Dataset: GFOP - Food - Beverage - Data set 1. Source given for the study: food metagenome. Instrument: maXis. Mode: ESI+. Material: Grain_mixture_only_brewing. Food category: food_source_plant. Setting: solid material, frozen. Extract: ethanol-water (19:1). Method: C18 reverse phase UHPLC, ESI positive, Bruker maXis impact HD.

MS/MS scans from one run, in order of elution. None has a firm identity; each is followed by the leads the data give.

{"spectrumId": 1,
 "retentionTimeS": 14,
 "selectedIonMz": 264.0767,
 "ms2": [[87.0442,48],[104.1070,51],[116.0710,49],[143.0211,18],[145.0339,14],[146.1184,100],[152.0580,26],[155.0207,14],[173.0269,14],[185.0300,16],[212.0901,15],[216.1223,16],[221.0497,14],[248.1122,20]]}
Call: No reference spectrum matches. Formula: undetermined. Fragments with one fitting formula: 116.0710 C5H10NO2+, 104.1070 C5H14NO+.

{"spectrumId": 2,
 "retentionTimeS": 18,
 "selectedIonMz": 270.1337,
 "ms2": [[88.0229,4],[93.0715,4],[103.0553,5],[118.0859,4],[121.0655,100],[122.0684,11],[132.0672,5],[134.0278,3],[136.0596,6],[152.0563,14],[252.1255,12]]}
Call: Ion formula probably C13H20NO5+. The call may need more than this one scan.

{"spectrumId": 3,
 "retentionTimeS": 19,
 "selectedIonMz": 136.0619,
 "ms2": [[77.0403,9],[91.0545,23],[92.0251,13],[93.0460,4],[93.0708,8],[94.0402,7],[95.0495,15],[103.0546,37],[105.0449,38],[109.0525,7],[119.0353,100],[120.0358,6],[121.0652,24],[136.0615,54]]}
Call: Composition C5H6N5+; not identified further.

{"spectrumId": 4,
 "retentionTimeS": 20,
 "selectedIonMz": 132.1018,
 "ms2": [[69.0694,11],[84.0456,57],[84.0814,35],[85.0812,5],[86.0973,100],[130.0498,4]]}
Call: [M+H]+ of C6H13NO2; a weak lead is Leucine, CC(C)CC(N)C(=O)O or something close to it. Likely class: Carboxylic acids and derivatives.
Ranked candidates for C6H13NO2 [M+H]+: 60% Leucine, CC(C)CC(N)C(=O)O; 5% Isoleucine, CCC(C)C(N)C(=O)O; 35% other

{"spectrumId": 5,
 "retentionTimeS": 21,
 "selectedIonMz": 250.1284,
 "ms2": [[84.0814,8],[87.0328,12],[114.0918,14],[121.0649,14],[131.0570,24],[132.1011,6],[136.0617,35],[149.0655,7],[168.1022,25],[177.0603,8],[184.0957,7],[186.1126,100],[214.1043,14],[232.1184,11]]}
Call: [M+H]+ of C10H19NO6; best candidate, uncertain: CCOC1OC(CO)C(O)C(O)C1NC(C)=O. Likely class: Organooxygen compounds. A better scan would help confirm this.
Ranked candidates for C10H19NO6 [M+H]+: 58% CCOC1OC(CO)C(O)C(O)C1NC(C)=O; 42% other

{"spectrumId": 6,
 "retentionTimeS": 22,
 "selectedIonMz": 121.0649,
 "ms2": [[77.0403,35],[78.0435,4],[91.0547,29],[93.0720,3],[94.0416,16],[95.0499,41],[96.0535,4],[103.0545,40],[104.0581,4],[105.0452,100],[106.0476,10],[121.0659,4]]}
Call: Composition C8H9O+; not identified further. May be an in-source fragment. Much of the strong signal is not assigned to this ion.

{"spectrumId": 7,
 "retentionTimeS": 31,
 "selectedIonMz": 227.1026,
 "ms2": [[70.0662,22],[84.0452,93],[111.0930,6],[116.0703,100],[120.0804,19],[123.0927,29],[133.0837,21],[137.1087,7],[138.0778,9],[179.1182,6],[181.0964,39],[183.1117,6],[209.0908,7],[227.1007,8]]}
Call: Ion C10H15N2O4+, likely [M+H]+ of C10H14N2O4; structure open. Likely class: Carboxylic acids and derivatives. A better scan would help confirm this.

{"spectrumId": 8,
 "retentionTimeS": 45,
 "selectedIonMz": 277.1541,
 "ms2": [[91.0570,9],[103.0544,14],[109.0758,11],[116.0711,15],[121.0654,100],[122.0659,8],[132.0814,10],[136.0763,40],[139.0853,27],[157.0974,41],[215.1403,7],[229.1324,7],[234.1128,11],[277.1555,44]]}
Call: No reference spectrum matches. Formula candidates: C15H21N2O3+ (score 0.50, explains 72%). Fragments with one fitting formula: 157.0974 C7H13N2O2+, 136.0763 C8H10NO+, 121.0654 C8H9O+, 116.0711 C5H10NO2+, 103.0544 C8H7+.

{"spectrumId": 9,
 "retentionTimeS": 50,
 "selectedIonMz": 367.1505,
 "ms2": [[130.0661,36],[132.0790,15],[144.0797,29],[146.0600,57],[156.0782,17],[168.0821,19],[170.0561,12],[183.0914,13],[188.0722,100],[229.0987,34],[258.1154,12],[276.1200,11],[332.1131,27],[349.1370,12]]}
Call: Composition C17H23N2O7+; not identified further. A better scan would help confirm this.

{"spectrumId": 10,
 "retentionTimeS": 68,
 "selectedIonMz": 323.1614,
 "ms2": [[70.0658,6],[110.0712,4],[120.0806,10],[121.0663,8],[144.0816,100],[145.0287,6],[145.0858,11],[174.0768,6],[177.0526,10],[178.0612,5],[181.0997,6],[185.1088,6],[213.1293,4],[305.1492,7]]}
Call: Ion formula probably C16H23N2O5+.

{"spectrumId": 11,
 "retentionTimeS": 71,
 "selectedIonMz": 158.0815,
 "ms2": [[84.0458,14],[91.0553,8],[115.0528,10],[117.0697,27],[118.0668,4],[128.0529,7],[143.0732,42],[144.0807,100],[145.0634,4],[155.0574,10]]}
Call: Ion formula probably C7H12NO3+. A better scan would help confirm this. Much of the strong signal is not assigned to this ion.

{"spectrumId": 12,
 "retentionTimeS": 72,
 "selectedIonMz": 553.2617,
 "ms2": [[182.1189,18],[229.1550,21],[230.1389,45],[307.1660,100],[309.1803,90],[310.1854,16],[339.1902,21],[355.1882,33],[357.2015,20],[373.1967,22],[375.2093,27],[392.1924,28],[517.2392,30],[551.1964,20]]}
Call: Ion formula probably C23H41N2O13+.

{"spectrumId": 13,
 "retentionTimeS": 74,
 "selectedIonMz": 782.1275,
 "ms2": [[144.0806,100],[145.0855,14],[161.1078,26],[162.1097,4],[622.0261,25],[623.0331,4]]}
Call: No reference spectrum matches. Formula: undetermined. Fragments with one fitting formula: 161.1078 C10H13N2+, 144.0806 C10H10N+.

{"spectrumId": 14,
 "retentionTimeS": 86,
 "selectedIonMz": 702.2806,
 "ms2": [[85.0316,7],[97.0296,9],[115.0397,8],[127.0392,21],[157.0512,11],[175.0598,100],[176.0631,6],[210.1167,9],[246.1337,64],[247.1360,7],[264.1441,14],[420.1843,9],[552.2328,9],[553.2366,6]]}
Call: Ion C28H48NO19+, likely [M+H]+ of C28H47NO19; structure open.

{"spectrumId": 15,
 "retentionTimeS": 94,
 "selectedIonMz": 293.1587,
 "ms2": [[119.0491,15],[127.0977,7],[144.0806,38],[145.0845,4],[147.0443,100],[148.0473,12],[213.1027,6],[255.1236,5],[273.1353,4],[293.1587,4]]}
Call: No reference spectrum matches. Formula: undetermined. Fragments with one fitting formula: 144.0806 C10H10N+, 127.0977 C5H11N4+.

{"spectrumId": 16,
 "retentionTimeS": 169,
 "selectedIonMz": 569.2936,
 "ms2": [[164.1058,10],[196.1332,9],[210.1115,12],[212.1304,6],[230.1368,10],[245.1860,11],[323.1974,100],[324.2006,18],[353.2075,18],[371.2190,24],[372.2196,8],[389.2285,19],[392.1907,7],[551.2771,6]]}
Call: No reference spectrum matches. Formula: undetermined. Precursor loses C6H12O6 to 389.2285, C12H20O10 to 245.1860.

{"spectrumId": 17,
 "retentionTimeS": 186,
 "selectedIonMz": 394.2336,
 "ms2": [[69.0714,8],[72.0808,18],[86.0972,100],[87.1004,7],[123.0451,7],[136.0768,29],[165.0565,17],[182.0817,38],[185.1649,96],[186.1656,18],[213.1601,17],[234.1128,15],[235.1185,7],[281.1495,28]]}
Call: [M+H]+ of C20H31N3O5; a weak lead is Leu-Val-Tyr, CC(C)CC(N)C(=O)NC(C(=O)NC(Cc1ccc(O)cc1)C(=O)O)C(C)C or something close to it. Likely class: Polypeptides.
Ranked candidates for C20H31N3O5 [M+H]+: 41% Leu-Val-Tyr, CC(C)CC(N)C(=O)NC(C(=O)NC(Cc1ccc(O)cc1)C(=O)O)C(C)C; 12% Ile-Val-Tyr, CCC(C)C(N)C(=O)NC(C(=O)NC(Cc1ccc(O)cc1)C(=O)O)C(C)C; 47% other

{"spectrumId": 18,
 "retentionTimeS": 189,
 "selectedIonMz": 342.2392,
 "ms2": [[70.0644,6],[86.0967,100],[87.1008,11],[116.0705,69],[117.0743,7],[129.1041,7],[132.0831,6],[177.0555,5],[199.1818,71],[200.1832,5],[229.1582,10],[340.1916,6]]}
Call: [M+H]+ of C17H31N3O4; a weak lead is Ile-Ile-Pro, CCC(C)C(N)C(=O)NC(C(=O)N1CCCC1C(=O)O)C(C)CC or something close to it. Likely class: Carboxylic acids and derivatives.
Ranked candidates for C17H31N3O4 [M+H]+: 25% Ile-Ile-Pro, CCC(C)C(N)C(=O)NC(C(=O)N1CCCC1C(=O)O)C(C)CC; 8% Ile-Leu-Pro, CCC(C)C(N)C(=O)NC(CC(C)C)C(=O)N1CCCC1C(=O)O; 5% Leu-Ile-Pro, CCC(C)C(NC(=O)C(N)CC(C)C)C(=O)N1CCCC1C(=O)O; 5% Leu-Leu-Pro, CC(C)CC(N)C(=O)NC(CC(C)C)C(=O)N1CCCC1C(=O)O; 57% other

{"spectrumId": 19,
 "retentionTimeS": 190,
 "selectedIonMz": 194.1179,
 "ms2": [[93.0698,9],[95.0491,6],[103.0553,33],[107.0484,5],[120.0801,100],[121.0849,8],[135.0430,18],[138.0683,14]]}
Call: Ion formula probably C11H16NO2+. Another ion of the same compound would help confirm this.

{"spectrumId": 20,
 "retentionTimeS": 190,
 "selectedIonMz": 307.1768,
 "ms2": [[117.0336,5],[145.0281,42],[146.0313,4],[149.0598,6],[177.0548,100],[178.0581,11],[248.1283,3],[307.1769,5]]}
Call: Ion C15H23N4O3+, likely [M+H]+ of C15H22N4O3; structure open. Likely class: Cinnamic acids and derivatives.
Ranked candidates for C15H22N4O3 [M+H]+: 30% Feruloyl agmatine, COc1cc(C=CC(=O)NCCCCNC(=N)N)ccc1O; 70% other

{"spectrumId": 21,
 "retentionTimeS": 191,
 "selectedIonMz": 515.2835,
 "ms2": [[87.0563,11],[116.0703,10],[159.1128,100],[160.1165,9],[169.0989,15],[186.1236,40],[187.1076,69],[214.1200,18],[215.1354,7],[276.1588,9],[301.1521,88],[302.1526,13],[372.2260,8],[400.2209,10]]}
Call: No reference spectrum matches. Formula: undetermined. Fragments with one fitting formula: 159.1128 C7H15N2O2+, 116.0703 C5H10NO2+.

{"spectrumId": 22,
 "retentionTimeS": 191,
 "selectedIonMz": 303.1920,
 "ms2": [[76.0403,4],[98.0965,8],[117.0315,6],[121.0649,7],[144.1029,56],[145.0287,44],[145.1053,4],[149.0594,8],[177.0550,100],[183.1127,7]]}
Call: Ion formula probably C14H27N2O5+. The call may need more than this one scan.

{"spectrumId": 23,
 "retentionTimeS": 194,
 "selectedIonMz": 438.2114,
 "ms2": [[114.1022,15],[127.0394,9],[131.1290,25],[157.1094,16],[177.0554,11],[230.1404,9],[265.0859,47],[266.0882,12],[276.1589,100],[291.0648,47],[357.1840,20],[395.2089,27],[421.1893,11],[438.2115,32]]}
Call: Ion formula probably C20H33NNaO8+. Another ion of the same compound would help confirm this.

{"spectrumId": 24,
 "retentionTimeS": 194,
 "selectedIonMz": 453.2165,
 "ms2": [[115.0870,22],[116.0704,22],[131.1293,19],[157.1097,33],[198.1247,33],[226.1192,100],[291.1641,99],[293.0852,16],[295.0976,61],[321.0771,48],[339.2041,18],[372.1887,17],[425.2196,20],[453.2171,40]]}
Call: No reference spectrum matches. Formula: undetermined. Precursor loses C6H10O5 to 291.1641. Fragments with one fitting formula: 131.1293 C5H15N4+, 116.0704 C5H10NO2+, 115.0870 C5H11N2O+.

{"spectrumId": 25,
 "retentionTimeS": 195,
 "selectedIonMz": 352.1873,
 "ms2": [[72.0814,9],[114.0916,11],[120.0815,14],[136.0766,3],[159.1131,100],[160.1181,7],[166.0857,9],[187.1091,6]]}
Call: [M+H]+ of C17H25N3O5; a weak lead is Ser-Val-Phe, CC(C)C(NC(=O)C(N)CO)C(=O)NC(Cc1ccccc1)C(=O)O or something close to it.
Ranked candidates for C17H25N3O5 [M+H]+: 55% Ser-Val-Phe, CC(C)C(NC(=O)C(N)CO)C(=O)NC(Cc1ccccc1)C(=O)O; 45% other

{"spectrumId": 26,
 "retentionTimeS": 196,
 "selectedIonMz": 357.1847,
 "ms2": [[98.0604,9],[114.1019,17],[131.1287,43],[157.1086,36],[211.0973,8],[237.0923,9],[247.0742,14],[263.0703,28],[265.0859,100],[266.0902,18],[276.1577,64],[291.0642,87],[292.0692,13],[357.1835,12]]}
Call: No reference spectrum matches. Formula: undetermined. Fragments with one fitting formula: 157.1086 C6H13N4O+, 131.1287 C5H15N4+, 98.0604 C5H8NO+.

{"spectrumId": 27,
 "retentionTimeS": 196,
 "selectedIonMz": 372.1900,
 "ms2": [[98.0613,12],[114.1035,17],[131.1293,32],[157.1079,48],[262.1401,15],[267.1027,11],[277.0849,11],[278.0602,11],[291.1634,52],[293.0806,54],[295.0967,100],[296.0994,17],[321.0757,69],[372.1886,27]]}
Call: Composition C18H27N3NaO4+; not identified further. Another ion of the same compound would help confirm this. Much of the strong signal is not assigned to this ion.

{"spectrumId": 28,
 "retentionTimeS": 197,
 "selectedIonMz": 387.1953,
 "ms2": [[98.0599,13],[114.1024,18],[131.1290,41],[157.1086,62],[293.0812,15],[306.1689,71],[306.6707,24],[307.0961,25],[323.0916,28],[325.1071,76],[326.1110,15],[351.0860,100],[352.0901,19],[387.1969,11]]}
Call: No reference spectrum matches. Formula: undetermined. Fragments with one fitting formula: 157.1086 C6H13N4O+, 131.1290 C5H15N4+, 114.1024 C5H12N3+.

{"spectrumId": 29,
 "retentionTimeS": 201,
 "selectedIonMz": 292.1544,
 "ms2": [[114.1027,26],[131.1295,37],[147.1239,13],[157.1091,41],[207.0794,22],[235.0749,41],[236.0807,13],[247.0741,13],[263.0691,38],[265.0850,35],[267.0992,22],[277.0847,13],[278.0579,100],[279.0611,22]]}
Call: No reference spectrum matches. Formula: undetermined. Fragments with one fitting formula: 147.1239 C5H15N4O+, 131.1295 C5H15N4+, 114.1027 C5H12N3+.
